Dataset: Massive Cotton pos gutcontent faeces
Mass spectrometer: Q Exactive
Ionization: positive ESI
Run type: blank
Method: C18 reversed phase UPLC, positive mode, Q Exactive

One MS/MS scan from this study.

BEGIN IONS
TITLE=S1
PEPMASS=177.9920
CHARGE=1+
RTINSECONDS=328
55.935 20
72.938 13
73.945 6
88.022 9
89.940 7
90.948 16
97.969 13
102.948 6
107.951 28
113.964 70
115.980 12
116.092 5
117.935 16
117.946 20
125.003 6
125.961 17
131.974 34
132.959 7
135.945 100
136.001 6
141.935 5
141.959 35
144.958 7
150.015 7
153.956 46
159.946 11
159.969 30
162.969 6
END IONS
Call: Likely inorganic or metal-containing ion. Estimated probability 0.80.
